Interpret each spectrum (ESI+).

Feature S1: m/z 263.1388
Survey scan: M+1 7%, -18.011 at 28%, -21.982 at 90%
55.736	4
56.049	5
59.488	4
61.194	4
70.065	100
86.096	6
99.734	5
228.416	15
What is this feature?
Ion formula probably C14H19N2O3+. Eluted at 18.2 min. CE 50.
Assigned peaks: 86.096: C5H12N+; 70.065: C4H8N+; 56.049: C3H6N+

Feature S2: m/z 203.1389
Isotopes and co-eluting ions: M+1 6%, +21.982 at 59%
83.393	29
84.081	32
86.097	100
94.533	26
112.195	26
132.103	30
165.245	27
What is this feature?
Likely formula C9H18N2O3 ([M+H]+, ion C9H19N2O3+). Eluted at 18.2 min. CE 50.

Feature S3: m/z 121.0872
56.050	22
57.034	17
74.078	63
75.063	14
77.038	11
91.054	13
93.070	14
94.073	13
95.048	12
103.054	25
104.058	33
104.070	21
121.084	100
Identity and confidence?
Low-mass fragments fit 93.070 C7H9+, 91.054 C7H7+, 56.050 C3H6N+. Often a marker: 91.054 (benzyl or tropylium); isomers are possible. The spectrum may be mixed. Eluted at 18.2 min. CE 50.

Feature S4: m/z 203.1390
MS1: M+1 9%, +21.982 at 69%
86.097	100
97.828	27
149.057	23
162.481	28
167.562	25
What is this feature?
Composition C9H19N2O3+; not identified further. A better scan would help confirm this. Much of the strong signal is not assigned to this ion. Eluted at 18.3 min. CE 50.

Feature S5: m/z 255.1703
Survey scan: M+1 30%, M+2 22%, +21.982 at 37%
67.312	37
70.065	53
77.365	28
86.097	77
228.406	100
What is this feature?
Ion formula probably C13H23N2O3+. Much of the strong signal is not assigned to this ion. Eluted at 18.2 min. CE 50.

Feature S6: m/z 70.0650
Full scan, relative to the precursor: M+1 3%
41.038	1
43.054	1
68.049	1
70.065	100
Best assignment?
Composition C4H8N+; not identified further. Eluted at 18.3 min. CE 50.
Assigned peaks: 70.065: precursor; 43.054: C3H7+; 41.038: C3H5+

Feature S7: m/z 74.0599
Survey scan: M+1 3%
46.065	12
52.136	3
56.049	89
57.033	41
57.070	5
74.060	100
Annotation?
Likely formula C3H7NO ([M+H]+, ion C3H8NO+). Eluted at 18.1 min. CE 50.
Ranked candidates for C3H7NO [M+H]+: Aminoacetone, CC(=O)CN (0.39); Propanamide, CCC(N)=O (0.09); 2-aminoprop-2-en-1-ol, C=C(N)CO (0.03); something else (0.49)
Assigned peaks: 74.060: precursor; 57.033: C3H5O+; 56.049: C3H6N+; 46.065: C2H8N+

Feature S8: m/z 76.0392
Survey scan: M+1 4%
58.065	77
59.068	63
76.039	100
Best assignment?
Ion formula probably C2H6NO2+. Eluted at 18.1 min. CE 50.

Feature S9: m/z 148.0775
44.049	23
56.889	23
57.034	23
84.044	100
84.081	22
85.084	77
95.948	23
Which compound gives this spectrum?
Low-mass fragments fit 84.081 C5H10N+, 57.034 C3H5O+, 44.049 C2H6N+. Often a marker: 84.081 (lysine or pipecolate immonium); isomers are possible. The spectrum may be mixed. Eluted at 18.2 min. CE 50.

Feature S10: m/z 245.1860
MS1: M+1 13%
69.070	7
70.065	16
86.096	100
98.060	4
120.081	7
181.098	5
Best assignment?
Tentatively H-Leu-Ile-OH, CCC(C)C(NC(=O)C(N)CC(C)C)C(=O)O or a related isomer (C12H24N2O3, [M+H]+). Eluted at 18.3 min. CE 50.
Assigned peaks: 120.081: C8H10N+; 86.096: C5H12N+; 70.065: C4H8N+; 69.070: C5H9+

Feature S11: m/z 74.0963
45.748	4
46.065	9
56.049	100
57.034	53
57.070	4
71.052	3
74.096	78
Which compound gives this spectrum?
Ion formula probably C4H12N+. The spectrum may be mixed. Eluted at 18.2 min. CE 50.

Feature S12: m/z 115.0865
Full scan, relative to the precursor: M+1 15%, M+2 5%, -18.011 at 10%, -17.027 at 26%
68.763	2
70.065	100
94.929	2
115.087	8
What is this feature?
Composition C5H11N2O+; not identified further. A better scan would help confirm this. Eluted at 18.1 min. CE 50.
Ranked candidates: 3-aminopiperidin-2-one, NC1CCCNC1=O as [M+H]+ (0.26); Ornithine, NCCCC(N)C(=O)O as [M+H-H2O]+ (0.14); prolinamide, NC(=O)C1CCCN1 as [M+H]+ (0.04); something else (0.56)
Assigned peaks: 115.087: precursor; 70.065: C4H8N+

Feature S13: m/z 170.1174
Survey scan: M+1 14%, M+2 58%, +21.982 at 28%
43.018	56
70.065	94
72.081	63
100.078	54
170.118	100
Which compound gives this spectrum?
Likely formula C9H15NO2 ([M+H]+, ion C9H16NO2+). Eluted at 18.2 min. CE 50.
Ranked candidates for C9H15NO2 [M+H]+: 2-(morpholin-4-ylmethyl)cyclobutan-1-one, O=C1CCC1CN1CCOCC1 (0.04); 2-methylidene-4-morpholin-4-ylbutanal, C=C(C=O)CCN1CCOCC1 (0.03); CCCc1nc(CC)c(CO)o1 (in silico) (0.03); something else (0.90)
Assigned peaks: 170.118: precursor; 72.081: C4H10N+; 70.065: C4H8N+; 43.018: C2H3O+

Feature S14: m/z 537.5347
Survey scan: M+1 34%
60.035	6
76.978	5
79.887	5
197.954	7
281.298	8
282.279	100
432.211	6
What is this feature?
Ion formula probably C34H69N2O2+. Eluted at 18.3 min. CE 50.
Ranked candidates for C34H68N2O2 [M+H]+: N-[2-(hexadecanoylamino)ethyl]hexadecanamide, CCCCCCCCCCCCCCCC(=O)NCCNC(=O)CCCCCCCCCCCCCCC (0.42); 2-hexyl-N-[2-(2-hexyldecanoylamino)ethyl]decanamide, CCCCCCCCC(CCCCCC)C(=O)NCCNC(=O)C(CCCCCC)CCCCCCCC (0.04); something else (0.54)
Assigned peaks: 282.279: C18H36NO+

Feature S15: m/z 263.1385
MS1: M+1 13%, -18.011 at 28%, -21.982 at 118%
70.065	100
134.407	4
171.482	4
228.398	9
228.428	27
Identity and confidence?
Likely formula C14H18N2O3 ([M+H]+, ion C14H19N2O3+). A better scan would help confirm this. Eluted at 18.2 min. CE 50.
Ranked candidates for C14H18N2O3 [M+H]+: Prolylyphenylalanine, O=C(O)C(Cc1ccccc1)NC(=O)C1CCCN1 (0.29); something else (0.71)
Assigned peaks: 70.065: C4H8N+

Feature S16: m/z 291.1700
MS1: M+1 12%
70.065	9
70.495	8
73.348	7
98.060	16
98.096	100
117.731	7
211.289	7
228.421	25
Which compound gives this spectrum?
Tentatively ethyl piperidinoacetylaminobenzoate, CCOC(=O)c1ccc(NC(=O)CN2CCCCC2)cc1 or a related isomer (C16H22N2O3, [M+H]+). Eluted at 18.2 min. CE 50.
Ranked candidates for C16H22N2O3 [M+H]+: ethyl piperidinoacetylaminobenzoate, CCOC(=O)c1ccc(NC(=O)CN2CCCCC2)cc1 (0.42); CN1CCCCC1C(=O)NC(Cc1ccccc1)C(=O)O (0.05); something else (0.53)
Assigned peaks: 98.096: C6H12N+; 98.060: C5H8NO+; 70.065: C4H8N+

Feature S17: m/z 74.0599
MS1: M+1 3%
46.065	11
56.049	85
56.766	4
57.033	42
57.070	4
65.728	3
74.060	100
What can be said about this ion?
Likely formula C3H7NO ([M+H]+, ion C3H8NO+). Eluted at 18.2 min. CE 50.
Ranked candidates for C3H7NO [M+H]+: Aminoacetone, CC(=O)CN (0.39); Propanamide, CCC(N)=O (0.09); 2-aminoprop-2-en-1-ol, C=C(N)CO (0.03); something else (0.49)
Assigned peaks: 74.060: precursor; 57.033: C3H5O+; 56.049: C3H6N+; 46.065: C2H8N+

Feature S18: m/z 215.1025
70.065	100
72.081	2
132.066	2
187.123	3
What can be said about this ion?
Likely formula C9H14N2O4 ([M+H]+, ion C9H15N2O4+). The spectrum may be mixed. Eluted at 18.2 min. CE 50.
Assigned peaks: 70.065: C4H8N+

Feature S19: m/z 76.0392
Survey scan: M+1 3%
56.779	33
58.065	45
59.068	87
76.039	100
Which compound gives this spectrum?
Ion formula probably C2H6NO2+. Eluted at 18.2 min. CE 50.

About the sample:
Sample origin: Escherichia coli
MS platform: Thermo Orbitrap Exploris 240
Sample: material: culture supernatant; dose: 4x MIC; time: 0 h; strain: clinical isolate
Dataset: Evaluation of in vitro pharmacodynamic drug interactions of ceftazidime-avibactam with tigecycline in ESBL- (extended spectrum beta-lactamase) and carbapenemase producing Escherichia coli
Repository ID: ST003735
